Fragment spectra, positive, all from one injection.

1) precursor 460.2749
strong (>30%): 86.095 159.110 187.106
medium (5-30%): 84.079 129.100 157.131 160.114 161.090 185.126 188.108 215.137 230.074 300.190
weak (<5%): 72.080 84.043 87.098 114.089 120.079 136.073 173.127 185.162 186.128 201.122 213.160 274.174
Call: Ion C20H38N5O7+, likely [M+H]+ of C20H37N5O7; structure open. Likely class: Carboxylic acids and derivatives. Elutes at 145 s.
Peak formulas, by exact mass: 274.174 C12H24N3O4+; 230.074 C8H12N3O5+; 215.137 C10H19N2O3+; 201.122 C9H17N2O3+; 187.106 C8H15N2O3+; 185.126 C9H17N2O2+; 173.127 C8H17N2O2+; 161.090 C6H13N2O3+; 159.110 C7H15N2O2+; 157.131 C8H17N2O+; 136.073 C8H10NO+; 129.100 C6H13N2O+; 120.079 C8H10N+; 86.095 C5H12N+; 84.079 C5H10N+; 72.080 C4H10N+
Structure candidates for C20H37N5O7 [M+H]+, most likely first: CC(C)CC(NC(=O)C(NC(=O)C(N)CO)C(C)C)C(=O)NC(C)C(=O)NC(C)C(=O)O (in silico) 0.08; CC(C)CC(NC(=O)C(C)NC(=O)C(NC(=O)C(N)CO)C(C)C)C(=O)NC(C)C(=O)O (in silico) 0.04; something else 0.88

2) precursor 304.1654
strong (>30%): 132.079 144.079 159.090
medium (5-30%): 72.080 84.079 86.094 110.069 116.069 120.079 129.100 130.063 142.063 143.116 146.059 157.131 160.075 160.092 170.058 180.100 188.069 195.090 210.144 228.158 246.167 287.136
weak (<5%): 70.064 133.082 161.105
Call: [M+H]+ of C16H21N3O3; probably tryptophylvaline, CC(C)C(NC(=O)C(N)Cc1c[nH]c2ccccc12)C(=O)O or a near isomer. Likely class: Carboxylic acids and derivatives. Elutes at 146 s.
Peak formulas, by exact mass: 287.136 C16H19N2O3+ loss of NH3; 195.090 C13H11N2+; 188.069 C11H10NO2+; 180.100 C10H14NO2+; 170.058 C11H8NO+; 161.105 C10H13N2+; 160.075 C10H10NO+; 159.090 C10H11N2+; 157.131 C8H17N2O+; 146.059 C9H8NO+; 144.079 C10H10N+; 143.116 C7H15N2O+; 142.063 C10H8N+; 132.079 C9H10N+; 130.063 C9H8N+; 129.100 C6H13N2O+; 120.079 C8H10N+; 116.069 C5H10NO2+; 110.069 C5H8N3+; 86.094 C5H12N+; 84.079 C5H10N+; 72.080 C4H10N+; 70.064 C4H8N+
Structure candidates for C16H21N3O3 [M+H]+, most likely first: tryptophylvaline, CC(C)C(NC(=O)C(N)Cc1c[nH]c2ccccc12)C(=O)O 0.71; something else 0.29

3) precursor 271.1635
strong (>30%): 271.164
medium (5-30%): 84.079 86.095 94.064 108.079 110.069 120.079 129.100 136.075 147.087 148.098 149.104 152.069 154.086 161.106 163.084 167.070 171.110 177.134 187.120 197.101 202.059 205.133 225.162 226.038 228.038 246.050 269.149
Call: Ion formula probably C13H23N2O4+. Another ion of the same compound would help confirm this. Elutes at 146 s.
Peak formulas, by exact mass: 271.164 C13H23N2O4+ (precursor); 205.133 C12H17N2O+ loss of CH6O3; 187.120 C12H15N2+ loss of CH8O4; 171.110 C8H15N2O2+; 161.106 C10H13N2+; 154.086 C8H12NO2+; 152.069 C8H10NO2+; 149.104 C9H13N2+; 136.075 C8H10NO+; 129.100 C6H13N2O+; 120.079 C8H10N+; 108.079 C7H10N+; 94.064 C6H8N+; 86.095 C5H12N+; 84.079 C5H10N+

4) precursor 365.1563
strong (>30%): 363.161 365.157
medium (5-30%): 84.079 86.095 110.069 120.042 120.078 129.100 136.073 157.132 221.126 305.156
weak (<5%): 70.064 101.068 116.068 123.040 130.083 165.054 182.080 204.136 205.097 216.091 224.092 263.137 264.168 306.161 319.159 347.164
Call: Low-mass fragments fit 86.095 C5H12N+, 84.079 C5H10N+, 70.064 C4H8N+. Elutes at 150 s.

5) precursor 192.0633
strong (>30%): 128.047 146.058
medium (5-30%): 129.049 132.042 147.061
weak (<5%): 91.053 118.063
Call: Likely (2-oxo-2,3-dihydro-1H-indol-3-yl)acetic acid, O=C(O)CC1C(O)=Nc2ccccc21 (C10H9NO3, [M+H]+). Likely class: Indoles and derivatives. Elutes at 150 s.
Peak formulas, by exact mass: 146.058 C9H8NO+ loss of CH2O2; 132.042 C8H6NO+ (*C1C(O)=Nc2ccccc21); 128.047 C9H6N+ loss of CH2O2 + H2O; 118.063 C8H8N+ loss of C2H2O3; 91.053 C7H7+ benzyl/tropylium
Structure candidates for C10H9NO3 [M+H]+, most likely first: (2-oxo-2,3-dihydro-1H-indol-3-yl)acetic acid, O=C(O)CC1C(O)=Nc2ccccc21 0.88; something else 0.12

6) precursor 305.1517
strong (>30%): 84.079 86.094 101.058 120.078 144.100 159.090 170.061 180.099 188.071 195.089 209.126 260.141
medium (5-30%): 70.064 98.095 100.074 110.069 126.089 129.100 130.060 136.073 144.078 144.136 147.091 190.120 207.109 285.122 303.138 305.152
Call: Formula candidates: C13H25N2O4S+ (score 0.71, explains 96%). The first would be C13H24N2O4S as [M+H]+. Under C13H25N2O4S+: assigned ions: 209.126 C11H17N2O2+, 207.109 C11H15N2O2+, 190.120 C12H16NO+, 188.071 C8H14NO2S+, 180.099 C10H14NO2+, 170.061 C8H12NOS+, 159.090 C10H11N2+, 147.091 C9H11N2+, 144.136 C8H18NO+, 144.100 C7H14NO2+, 144.078 C10H10N+, 136.073 C8H10NO+, 129.100 C6H13N2O+, 126.089 C7H12NO+, 120.078 C8H10N+, 101.058 C5H9O2+, 100.074 C5H10NO+, 98.095 C6H12N+, 86.094 C5H12N+, 84.079 C5H10N+, 70.064 C4H8N+. Elutes at 152 s.

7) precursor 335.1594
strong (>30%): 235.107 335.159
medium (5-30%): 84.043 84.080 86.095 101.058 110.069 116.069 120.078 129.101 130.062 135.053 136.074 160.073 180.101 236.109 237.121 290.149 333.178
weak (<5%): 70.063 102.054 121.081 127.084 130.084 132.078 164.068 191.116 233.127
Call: Ion formula probably C17H23N2O5+. Another ion of the same compound would help confirm this. Elutes at 153 s.
Peak formulas, by exact mass: 335.159 C17H23N2O5+ (precursor); 237.121 C12H17N2O3+ loss of C5H6O2; 235.107 C12H15N2O3+; 233.127 C13H17N2O2+; 191.116 C11H15N2O+; 180.101 C10H14NO2+; 164.068 C9H10NO2+; 160.073 C10H10NO+; 136.074 C8H10NO+; 135.053 C7H7N2O+; 132.078 C9H10N+; 130.084 C6H12NO2+; 130.062 C9H8N+; 129.101 C6H13N2O+; 127.084 C6H11N2O+; 120.078 C8H10N+; 116.069 C5H10NO2+; 102.054 C4H8NO2+; 101.058 C5H9O2+; 86.095 C5H12N+; 84.080 C5H10N+; 84.043 C4H6NO+; 70.063 C4H8N+

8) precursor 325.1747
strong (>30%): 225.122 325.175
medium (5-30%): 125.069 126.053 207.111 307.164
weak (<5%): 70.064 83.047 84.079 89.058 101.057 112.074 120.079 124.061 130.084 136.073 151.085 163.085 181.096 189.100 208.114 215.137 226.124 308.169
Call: Ion C16H25N2O5+, likely [M+H]+ of C16H24N2O5; structure open. This scan alone may not settle the call. Elutes at 154 s.
Peak formulas, by exact mass: 325.175 C16H25N2O5+ (precursor); 307.164 C16H23N2O4+ loss of H2O; 225.122 C11H17N2O3+; 215.137 C10H19N2O3+; 207.111 C11H15N2O2+; 189.100 C11H13N2O+; 181.096 C9H13N2O2+; 163.085 C9H11N2O+; 130.084 C6H12NO2+; 126.053 C6H8NO2+; 125.069 C6H9N2O+; 112.074 C6H10NO+; 101.057 C5H9O2+; 89.058 C4H9O2+; 84.079 C5H10N+

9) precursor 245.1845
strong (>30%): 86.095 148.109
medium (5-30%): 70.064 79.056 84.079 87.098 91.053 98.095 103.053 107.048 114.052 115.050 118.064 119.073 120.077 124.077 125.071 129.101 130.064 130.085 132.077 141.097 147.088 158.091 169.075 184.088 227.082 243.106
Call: Ion formula probably C12H25N2O3+. Likely class: Carboxylic acids and derivatives. Elutes at 156 s.
Peak formulas, by exact mass: 148.109 C10H14N+ loss of C2H11NO3; 130.085 C6H12NO2+; 130.064 C9H8N+; 129.101 C6H13N2O+; 125.071 C6H9N2O+; 118.064 C8H8N+; 115.050 C4H7N2O2+; 114.052 C5H8NO2+; 107.048 C7H7O+; 103.053 C8H7+; 98.095 C6H12N+; 91.053 C7H7+; 86.095 C5H12N+; 84.079 C5H10N+; 70.064 C4H8N+

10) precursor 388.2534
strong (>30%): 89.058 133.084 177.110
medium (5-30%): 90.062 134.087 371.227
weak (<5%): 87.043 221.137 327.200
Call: Likely Octaethylene glycol, OCCOCCOCCOCCOCCOCCOCCOCCO (C16H34O9, [M+NH4]+). Likely class: Organooxygen compounds. Elutes at 158 s.
Peak formulas, by exact mass: 371.227 C16H35O9+ loss of NH3; 177.110 C8H17O4+ (*CCOCCOCCOCCO); 133.084 C6H13O3+ (*CCOCCOCCO); 89.058 C4H9O2+ (*CCOCCO)
Structure candidates for C16H34O9 [M+NH4]+, most likely first: Octaethylene glycol, OCCOCCOCCOCCOCCOCCOCCOCCO 0.89; something else 0.11

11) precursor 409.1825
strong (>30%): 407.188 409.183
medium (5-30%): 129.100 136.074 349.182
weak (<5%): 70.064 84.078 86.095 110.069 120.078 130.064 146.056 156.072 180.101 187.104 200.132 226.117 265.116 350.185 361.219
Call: Ion formula probably C16H34KO9+. Another ion of the same compound would help confirm this. Elutes at 160 s.

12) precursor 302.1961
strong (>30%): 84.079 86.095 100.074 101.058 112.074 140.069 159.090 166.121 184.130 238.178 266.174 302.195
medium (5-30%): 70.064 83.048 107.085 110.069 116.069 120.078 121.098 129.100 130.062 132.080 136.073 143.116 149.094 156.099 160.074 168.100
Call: Ion C15H28NO5+, likely [M+H]+ of C15H27NO5; structure open. This scan alone may not settle the call. Elutes at 163 s.
Peak formulas, by exact mass: 302.195 C15H28NO5+ (precursor); 266.174 C15H24NO3+ loss of 2 H2O; 238.178 C14H24NO2+ loss of CH2O2 + H2O; 184.130 C10H18NO2+; 168.100 C9H14NO2+; 166.121 C10H16NO+; 160.074 C10H10NO+; 156.099 C8H14NO2+; 149.094 C10H13O+; 140.069 C7H10NO2+; 136.073 C8H10NO+; 132.080 C9H10N+; 121.098 C9H13+; 116.069 C5H10NO2+; 112.074 C6H10NO+; 107.085 C8H11+; 101.058 C5H9O2+; 100.074 C5H10NO+; 86.095 C5H12N+; 84.079 C5H10N+; 83.048 C5H7O+; 70.064 C4H8N+

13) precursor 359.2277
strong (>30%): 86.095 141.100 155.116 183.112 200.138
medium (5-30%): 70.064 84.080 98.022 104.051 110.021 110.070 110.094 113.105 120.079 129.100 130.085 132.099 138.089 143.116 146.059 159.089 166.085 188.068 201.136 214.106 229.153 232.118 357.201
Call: Ion C16H31N4O5+, likely [M+H]+ of C16H30N4O5; structure open. Likely class: Polypeptides. Elutes at 164 s.
Peak formulas, by exact mass: 229.153 C11H21N2O3+; 214.106 C10H16NO4+; 201.136 C13H17N2+; 200.138 C9H18N3O2+; 188.068 C11H10NO2+; 183.112 C9H15N2O2+; 166.085 C9H12NO2+; 159.089 C10H11N2+; 155.116 C8H15N2O+; 146.059 C9H8NO+; 143.116 C7H15N2O+; 141.100 C7H13N2O+; 138.089 C8H12NO+; 130.085 C6H12NO2+; 129.100 C6H13N2O+; 120.079 C8H10N+; 113.105 C6H13N2+; 110.094 C7H12N+; 110.070 C5H8N3+; 110.021 C5H4NO2+; 98.022 C4H4NO2+; 86.095 C5H12N+; 84.080 C5H10N+; 70.064 C4H8N+
Structure candidates for C16H30N4O5 [M+H]+, most likely first: Asn-Leu-Leu, CC(C)CC(NC(=O)C(CC(C)C)NC(=O)C(N)CC(N)=O)C(=O)O 0.30; something else 0.70

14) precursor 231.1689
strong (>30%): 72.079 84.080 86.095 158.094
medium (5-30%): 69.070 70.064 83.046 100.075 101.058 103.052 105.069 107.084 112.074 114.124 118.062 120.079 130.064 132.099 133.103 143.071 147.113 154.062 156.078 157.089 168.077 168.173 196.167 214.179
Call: Ion C11H23N2O3+, likely [M+H]+ of C11H22N2O3; structure open. Likely class: Carboxylic acids and derivatives. This scan alone may not settle the call. Elutes at 165 s.
Peak formulas, by exact mass: 132.099 C6H14NO2+ loss of C5H9NO; 120.079 C8H10N+; 112.074 C6H10NO+; 107.084 C8H11+; 105.069 C8H9+; 103.052 C8H7+; 101.058 C5H9O2+; 100.075 C5H10NO+; 86.095 C5H12N+; 84.080 C5H10N+; 72.079 C4H10N+; 70.064 C4H8N+; 69.070 C5H9+
Structure candidates for C11H22N2O3 [M+H]+, most likely first: Valylleucine, CC(C)CC(NC(=O)C(N)C(C)C)C(=O)O 0.07; Leucylvaline, CC(C)CC(N)C(=O)NC(C(=O)O)C(C)C 0.03; something else 0.90

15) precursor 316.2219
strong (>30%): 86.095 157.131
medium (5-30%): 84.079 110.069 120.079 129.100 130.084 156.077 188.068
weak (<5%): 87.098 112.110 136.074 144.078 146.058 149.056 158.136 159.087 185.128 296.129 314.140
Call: Tentatively Ala-Leu-Ile, CCC(C)C(NC(=O)C(CC(C)C)NC(=O)C(C)N)C(=O)O or a related isomer (C15H29N3O4, [M+H]+). Elutes at 165 s.
Peak formulas, by exact mass: 185.128 C9H17N2O2+; 157.131 C8H17N2O+; 144.078 C10H10N+; 136.074 C8H10NO+; 130.084 C6H12NO2+; 129.100 C6H13N2O+; 120.079 C8H10N+; 110.069 C5H8N3+; 86.095 C5H12N+; 84.079 C5H10N+

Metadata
Organism or sample type: Homo sapiens
MS platform: maXis
Preparation in this study: Fecal reference materials analysed by LC-QTOF (maXis) in positive polarity; blanks and pooled QC mix injected between sample batches.
Material: homogenized human fecal material
Method: positive polarity, maXis Q-TOF
Project: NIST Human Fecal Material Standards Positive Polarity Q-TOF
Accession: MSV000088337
